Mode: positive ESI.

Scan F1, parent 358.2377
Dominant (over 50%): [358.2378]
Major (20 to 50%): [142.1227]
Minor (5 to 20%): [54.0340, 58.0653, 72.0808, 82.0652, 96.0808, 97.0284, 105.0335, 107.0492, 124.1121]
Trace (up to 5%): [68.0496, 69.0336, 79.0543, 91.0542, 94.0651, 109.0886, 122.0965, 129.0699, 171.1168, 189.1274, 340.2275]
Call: [M+H]+ of C22H31NO3; best candidate, uncertain: oxybutynin, CCN(CC)CC#CCOC(=O)C(O)(c1ccccc1)C1CCCCC1. Class: Benzene and substituted derivatives. (p = 0.55).
Structure candidates for C22H31NO3 [M+H]+, most likely first: oxybutynin, CCN(CC)CC#CCOC(=O)C(O)(c1ccccc1)C1CCCCC1, p=55% | CCNCC#CC(C)(C)OC(=O)C(O)(c1ccccc1)C1CCCCC1, p=9% | other, p=36%
Peak formulas, by exact mass: 358.2378 C22H32NO3+ (precursor) | 340.2275 C22H30NO2+ (loss of H2O) | 189.1274 C13H17O+ (loss of C9H15NO2) | 171.1168 C13H15+ (loss of C9H17NO3) | 142.1227 C8H16NO+ | 129.0699 C10H9+ | 124.1121 C8H14N+ | 122.0965 C8H12N+ | 107.0492 C7H7O+ | 105.0335 C7H5O+ | 97.0284 C5H5O2+ | 96.0808 C6H10N+ | 94.0651 C6H8N+ | 91.0542 C7H7+ | 82.0652 C5H8N+ | 79.0543 C6H7+ | 72.0808 C4H10N+ | 69.0336 C4H5O+ | 68.0496 C4H6N+ | 58.0653 C3H8N+ | 54.0340 C3H4N+
